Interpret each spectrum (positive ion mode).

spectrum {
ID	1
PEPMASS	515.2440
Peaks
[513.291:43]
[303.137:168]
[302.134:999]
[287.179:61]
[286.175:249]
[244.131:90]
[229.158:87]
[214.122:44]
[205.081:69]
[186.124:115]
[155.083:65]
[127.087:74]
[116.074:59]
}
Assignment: C21H35N6O9+; most likely C21H34N6O9 as [M+H]+. No structure assigned. Confidence 0.89. Observed at 1.3 min.
Structure candidates for C21H34N6O9 [M+H]+, most likely first: CC(C)C(NC(=O)C(N)CC(N)=O)C(=O)N1CCCC1C(=O)NCC(=O)NC(CCC(=O)O)C(=O)O (in silico), p=0.13; none of these, p=0.87
Peaks: 127.087 C6H11N2O+; 186.124 C8H16N3O2+; 214.122 C14H16NO+; 229.158 C16H21O+; 302.134 C12H20N3O6+

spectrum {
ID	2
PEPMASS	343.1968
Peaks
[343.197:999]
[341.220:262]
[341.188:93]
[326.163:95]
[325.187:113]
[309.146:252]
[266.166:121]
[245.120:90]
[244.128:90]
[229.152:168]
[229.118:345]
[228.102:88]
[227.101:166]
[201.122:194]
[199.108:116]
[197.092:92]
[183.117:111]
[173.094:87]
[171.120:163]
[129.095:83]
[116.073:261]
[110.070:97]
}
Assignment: Tentative composition C15H27N4O5+. A better scan would help confirm this. Confidence 0.66. Observed at 1.3 min.
Peaks: 110.070 C5H8N3+; 197.092 C9H13N2O3+; 199.108 C9H15N2O3+; 201.122 C9H17N2O3+; 227.101 C10H15N2O4+; 228.102 C14H14NO2+; 229.118 C10H17N2O4+; 229.152 C11H21N2O3+; 244.128 C10H18N3O4+ loss of C5H9NO; 325.187 C15H25N4O4+ loss of H2O; 343.197 C15H27N4O5+ precursor

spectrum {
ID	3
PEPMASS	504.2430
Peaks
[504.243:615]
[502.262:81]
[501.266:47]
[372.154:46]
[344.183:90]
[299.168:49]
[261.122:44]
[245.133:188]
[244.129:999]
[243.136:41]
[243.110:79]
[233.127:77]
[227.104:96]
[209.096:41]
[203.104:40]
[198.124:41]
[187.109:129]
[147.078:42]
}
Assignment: C24H34N5O7+; most likely C24H33N5O7 as [M+H]+. No structure assigned. A better scan would help confirm this. Confidence 0.89. Observed at 1.3 min.
Structure candidates for C24H33N5O7 [M+H]+, most likely first: NC(=O)CCC(NC(=O)C1CCCN1C(=O)C(Cc1ccc(O)cc1)NC(=O)C1CCCN1)C(=O)O (in silico), p=0.13; none of these, p=0.87
Peaks: 198.124 C9H16N3O2+; 209.096 C15H13O+; 244.129 C10H18N3O4+; 504.243 C24H34N5O7+ precursor

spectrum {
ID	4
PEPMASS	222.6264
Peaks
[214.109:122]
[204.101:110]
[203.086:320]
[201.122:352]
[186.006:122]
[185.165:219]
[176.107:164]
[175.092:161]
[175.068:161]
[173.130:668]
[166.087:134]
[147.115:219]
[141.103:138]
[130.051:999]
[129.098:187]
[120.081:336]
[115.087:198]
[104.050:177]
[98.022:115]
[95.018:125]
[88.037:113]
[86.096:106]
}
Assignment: No formula scored well. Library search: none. Observed at 1.3 min.

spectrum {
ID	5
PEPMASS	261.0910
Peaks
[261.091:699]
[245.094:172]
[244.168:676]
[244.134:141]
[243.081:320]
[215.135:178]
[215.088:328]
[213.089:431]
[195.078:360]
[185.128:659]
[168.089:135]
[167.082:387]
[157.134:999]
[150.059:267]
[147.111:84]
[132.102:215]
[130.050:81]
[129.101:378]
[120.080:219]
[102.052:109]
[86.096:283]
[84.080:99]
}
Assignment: [M+H]+ of C10H16N2O4S; a weak lead is PyroGlu-Met, CSCCC(NC(=O)C1CCC(=O)N1)C(=O)O or something close to it. A better scan would help confirm this. Confidence 0.62. Observed at 1.3 min.
Structure candidates for C10H16N2O4S [M+H]+, most likely first: PyroGlu-Met, CSCCC(NC(=O)C1CCC(=O)N1)C(=O)O, p=0.23; none of these, p=0.77
Peaks: 84.080 C5H10N+; 86.096 C5H12N+; 120.080 C8H10N+; 129.101 C6H13N2O+; 130.050 C5H8NO3+; 132.102 C6H14NO2+; 147.111 C6H15N2O2+; 150.059 C5H12NO2S+; 157.134 C8H17N2O+; 167.082 C8H11N2O2+ loss of C2H6O2S; 185.128 C9H17N2O2+ loss of CO2S; 243.081 C10H15N2O3S+ loss of H2O; 261.091 C10H17N2O4S+ precursor

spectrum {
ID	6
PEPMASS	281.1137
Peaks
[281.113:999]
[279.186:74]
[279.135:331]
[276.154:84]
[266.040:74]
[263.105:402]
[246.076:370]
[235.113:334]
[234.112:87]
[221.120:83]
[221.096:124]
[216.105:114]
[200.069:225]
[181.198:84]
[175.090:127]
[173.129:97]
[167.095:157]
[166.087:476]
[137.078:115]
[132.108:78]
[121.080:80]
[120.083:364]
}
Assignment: [M+H]+ of C13H16N2O5; a weak lead is Asp-Phe, NC(CC(=O)O)C(=O)NC(Cc1ccccc1)C(=O)O or something close to it. Observed at 1.3 min.

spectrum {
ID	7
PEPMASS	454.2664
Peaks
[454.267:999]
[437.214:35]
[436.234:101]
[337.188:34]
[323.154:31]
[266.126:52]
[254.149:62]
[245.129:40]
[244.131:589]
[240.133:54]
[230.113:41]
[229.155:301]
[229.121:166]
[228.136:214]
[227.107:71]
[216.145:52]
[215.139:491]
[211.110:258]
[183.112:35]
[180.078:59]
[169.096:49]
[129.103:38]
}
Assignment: Tentative formulas, best first: C26H36N3O4+ (97% of fragment height). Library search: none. Observed at 1.3 min.

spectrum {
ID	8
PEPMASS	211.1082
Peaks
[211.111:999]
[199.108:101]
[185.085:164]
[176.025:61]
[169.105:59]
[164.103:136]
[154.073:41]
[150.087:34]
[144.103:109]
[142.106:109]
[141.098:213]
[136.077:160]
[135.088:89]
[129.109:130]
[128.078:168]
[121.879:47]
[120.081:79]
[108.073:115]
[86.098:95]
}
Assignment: Precursor loses C2H5NO2 to 136.077. By mass alone: 86.098 C5H12N+. Often a marker: 86.098 (leucine or isoleucine immonium); isomers are possible. No formula scored well. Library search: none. Observed at 1.3 min.

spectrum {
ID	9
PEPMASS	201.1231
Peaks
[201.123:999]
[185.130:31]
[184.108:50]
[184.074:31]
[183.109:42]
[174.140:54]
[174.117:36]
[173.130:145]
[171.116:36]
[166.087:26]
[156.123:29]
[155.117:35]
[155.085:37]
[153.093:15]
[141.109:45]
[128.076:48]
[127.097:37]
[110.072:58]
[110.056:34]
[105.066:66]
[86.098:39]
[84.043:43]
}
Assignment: Composition C9H17N2O3+; not identified further. A better scan would help confirm this. Observed at 1.4 min.

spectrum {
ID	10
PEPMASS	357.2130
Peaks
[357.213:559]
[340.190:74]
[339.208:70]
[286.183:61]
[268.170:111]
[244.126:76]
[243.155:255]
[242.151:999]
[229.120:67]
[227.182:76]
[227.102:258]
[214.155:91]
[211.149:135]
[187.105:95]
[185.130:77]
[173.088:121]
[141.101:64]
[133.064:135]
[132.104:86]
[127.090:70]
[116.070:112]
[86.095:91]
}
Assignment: Tentative composition C16H29N4O5+. This spectrum alone may not be enough to confirm it. Confidence 0.66. Observed at 1.4 min.
Structure candidates for C16H28N4O5 [M+H]+, most likely first: CC(C)CC(N)C(=O)NCC(=O)N1CCCC1C(=O)NC(C)C(=O)O (in silico), p=0.06; CCC(C)C(N)C(=O)NCC(=O)N1CCCC1C(=O)NC(C)C(=O)O (in silico), p=0.05; none of these, p=0.89
Peaks: 86.095 C5H12N+; 116.070 C5H10NO2+; 133.064 C9H9O+; 141.101 C7H13N2O+; 185.130 C14H17+; 187.105 C8H15N2O3+; 214.155 C10H20N3O2+; 227.102 C10H15N2O4+; 242.151 C11H20N3O3+; 357.213 C16H29N4O5+ precursor

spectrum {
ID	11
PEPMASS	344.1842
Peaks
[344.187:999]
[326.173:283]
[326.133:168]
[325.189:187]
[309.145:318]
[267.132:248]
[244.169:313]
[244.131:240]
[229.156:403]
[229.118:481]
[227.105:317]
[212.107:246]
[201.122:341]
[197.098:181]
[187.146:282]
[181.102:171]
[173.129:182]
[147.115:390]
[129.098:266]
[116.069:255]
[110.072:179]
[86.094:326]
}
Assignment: Precursor loses H2O to 326.173. By mass alone: 116.069 C5H10NO2+. No formula scored well. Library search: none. Observed at 1.4 min.

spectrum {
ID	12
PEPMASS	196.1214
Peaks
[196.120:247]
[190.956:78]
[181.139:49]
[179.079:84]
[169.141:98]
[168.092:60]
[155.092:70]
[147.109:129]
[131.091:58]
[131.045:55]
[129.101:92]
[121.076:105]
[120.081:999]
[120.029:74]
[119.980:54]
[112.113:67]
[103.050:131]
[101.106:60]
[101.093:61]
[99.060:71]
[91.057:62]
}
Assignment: By mass alone: 101.106 C5H13N2+. No formula scored well. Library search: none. Observed at 1.4 min.

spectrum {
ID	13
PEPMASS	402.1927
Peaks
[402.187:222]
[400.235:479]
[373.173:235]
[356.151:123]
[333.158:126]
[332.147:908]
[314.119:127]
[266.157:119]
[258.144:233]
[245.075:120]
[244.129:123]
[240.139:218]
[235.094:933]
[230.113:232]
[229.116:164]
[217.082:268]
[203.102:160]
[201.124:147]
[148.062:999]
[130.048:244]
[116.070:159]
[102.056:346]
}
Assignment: Precursor loses C2H6O to 356.151, C6H10O5 to 240.139. By mass alone: 116.070 C5H10NO2+, 102.056 C4H8NO2+. No formula scored well. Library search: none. Observed at 1.4 min.

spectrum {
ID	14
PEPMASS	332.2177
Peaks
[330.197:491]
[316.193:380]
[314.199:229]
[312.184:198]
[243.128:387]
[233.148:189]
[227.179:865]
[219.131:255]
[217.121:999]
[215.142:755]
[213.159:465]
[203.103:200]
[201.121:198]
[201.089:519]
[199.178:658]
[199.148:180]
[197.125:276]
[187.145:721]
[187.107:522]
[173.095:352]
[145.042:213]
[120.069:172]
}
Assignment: No formula scored well. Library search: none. Observed at 1.4 min.

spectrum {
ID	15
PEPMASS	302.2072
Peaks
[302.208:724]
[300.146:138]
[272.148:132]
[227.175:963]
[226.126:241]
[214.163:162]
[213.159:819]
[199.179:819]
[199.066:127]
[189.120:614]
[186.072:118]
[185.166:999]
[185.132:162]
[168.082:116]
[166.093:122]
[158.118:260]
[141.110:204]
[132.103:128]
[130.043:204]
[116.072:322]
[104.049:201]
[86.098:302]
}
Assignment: Precursor loses C2H5NO2 to 227.175. By mass alone: 132.103 C6H14NO2+, 116.072 C5H10NO2+, 86.098 C5H12N+. Often a marker: 86.098 (leucine or isoleucine immonium); isomers are possible. Tentative formulas, best first: C14H28N3O4+ (64% of fragment height). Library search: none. Observed at 1.4 min.

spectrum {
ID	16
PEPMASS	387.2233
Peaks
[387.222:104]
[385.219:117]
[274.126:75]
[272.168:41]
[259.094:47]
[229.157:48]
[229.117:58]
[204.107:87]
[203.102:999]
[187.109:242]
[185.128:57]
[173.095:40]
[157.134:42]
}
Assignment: C17H31N4O6+; most likely C17H30N4O6 as [M+H]+. No structure assigned. A better scan would help confirm this. Confidence 0.80. Observed at 1.4 min.
Peaks: 157.134 C8H17N2O+; 173.095 C12H13O+; 185.128 C9H17N2O2+; 187.109 C8H15N2O3+; 203.102 C8H15N2O4+; 229.117 C10H17N2O4+; 259.094 C10H15N2O6+; 274.126 C12H20NO6+

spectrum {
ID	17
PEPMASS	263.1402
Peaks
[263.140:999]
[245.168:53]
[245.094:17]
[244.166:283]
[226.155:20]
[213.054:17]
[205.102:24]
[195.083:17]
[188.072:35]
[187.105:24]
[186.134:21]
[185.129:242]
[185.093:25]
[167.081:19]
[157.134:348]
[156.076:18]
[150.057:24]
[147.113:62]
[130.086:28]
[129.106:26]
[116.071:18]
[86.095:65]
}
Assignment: By mass alone: 116.071 C5H10NO2+, 86.095 C5H12N+. Often a marker: 86.095 (leucine or isoleucine immonium); isomers are possible. No formula scored well. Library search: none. Observed at 1.5 min.

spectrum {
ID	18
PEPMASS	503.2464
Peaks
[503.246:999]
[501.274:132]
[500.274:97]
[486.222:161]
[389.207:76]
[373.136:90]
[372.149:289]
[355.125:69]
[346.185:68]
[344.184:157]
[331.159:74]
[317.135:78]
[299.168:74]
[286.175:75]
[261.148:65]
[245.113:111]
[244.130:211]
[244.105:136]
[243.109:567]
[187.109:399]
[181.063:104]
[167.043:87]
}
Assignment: Precursor loses NH3 to 486.222. Tentative formulas, best first: C25H35N4O7+ (91% of fragment height). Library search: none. Observed at 1.5 min.

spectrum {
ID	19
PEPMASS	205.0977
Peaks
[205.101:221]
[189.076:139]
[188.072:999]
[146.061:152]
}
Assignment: Likely Tryptophan, NC(Cc1c[nH]c2ccccc12)C(=O)O (C11H12N2O2, [M+H]+). Class: Indoles and derivatives. Confidence 0.81. Observed at 1.5 min.
Structure candidates for C11H12N2O2 [M+H]+, most likely first: Tryptophan, NC(Cc1c[nH]c2ccccc12)C(=O)O, p=0.81; none of these, p=0.19
Peaks: 146.061 C9H8NO+ loss of C2H5NO; 188.072 C11H10NO2+ loss of NH3

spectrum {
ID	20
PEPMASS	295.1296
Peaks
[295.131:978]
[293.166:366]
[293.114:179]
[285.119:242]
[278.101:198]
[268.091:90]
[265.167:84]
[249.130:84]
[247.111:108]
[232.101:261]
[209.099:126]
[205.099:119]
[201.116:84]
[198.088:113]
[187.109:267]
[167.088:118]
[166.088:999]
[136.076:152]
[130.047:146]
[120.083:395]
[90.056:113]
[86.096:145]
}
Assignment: Tentatively Glutamylphenylalanine, NC(CCC(=O)NC(Cc1ccccc1)C(=O)O)C(=O)O (C14H18N2O5, [M+H]+). Class: Carboxylic acids and derivatives. Confidence 0.58. Observed at 1.5 min.
Structure candidates for C14H18N2O5 [M+H]+, most likely first: Glutamylphenylalanine, NC(CCC(=O)NC(Cc1ccccc1)C(=O)O)C(=O)O, p=0.58; 4-amino-4-[(1-carboxy-2-phenylethyl)carbamoyl]butanoic acid, NC(CCC(=O)O)C(=O)NC(Cc1ccccc1)C(=O)O, p=0.06; CC(=O)NC(CO)C(=O)NC(Cc1ccccc1)C(=O)O, p=0.04; none of these, p=0.32
Peaks: 86.096 C5H12N+; 90.056 C3H8NO2+; 136.076 C8H10NO+; 166.088 C9H12NO2+; 205.099 C11H13N2O2+ loss of C3H6O3; 278.101 C14H16NO5+ loss of NH3; 295.131 C14H19N2O5+ precursor

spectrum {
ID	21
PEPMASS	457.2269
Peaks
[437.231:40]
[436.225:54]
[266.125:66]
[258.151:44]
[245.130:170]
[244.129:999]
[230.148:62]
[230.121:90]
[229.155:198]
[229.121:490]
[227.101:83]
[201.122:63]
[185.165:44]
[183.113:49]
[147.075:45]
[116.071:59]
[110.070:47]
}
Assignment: C20H33N4O8+; most likely C10H16N2O4 as [2M+H]+. No structure assigned. Another ion of the same compound would help confirm this. Confidence 0.72. Observed at 1.6 min.
Peaks: 110.070 C5H8N3+; 116.071 C5H10NO2+; 147.075 C5H11N2O3+; 183.113 C9H15N2O2+; 185.165 C10H21N2O+; 201.122 C9H17N2O3+; 227.101 C10H15N2O4+; 229.121 C15H17O2+; 229.155 C11H21N2O3+; 230.148 C10H20N3O3+; 244.129 C10H18N3O4+; 258.151 C16H20NO2+; 266.125 C10H20NO7+

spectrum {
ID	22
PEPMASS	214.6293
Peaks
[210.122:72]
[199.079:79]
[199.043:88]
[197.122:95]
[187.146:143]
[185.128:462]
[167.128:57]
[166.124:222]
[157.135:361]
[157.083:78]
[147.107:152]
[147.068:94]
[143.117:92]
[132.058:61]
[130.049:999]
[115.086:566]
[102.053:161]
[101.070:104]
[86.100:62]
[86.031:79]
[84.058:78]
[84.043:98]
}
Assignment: No formula scored well. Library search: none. Observed at 1.7 min.

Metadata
Organism: Staphylococcus hominis
MS platform: maXis
Material: bacterial culture supernatant extract
Extract: methanol
Medium: Tryptic Soy Broth
Setting: healthy human skin isolate
Project: Staphylococcus healthy skin isolates
Accession: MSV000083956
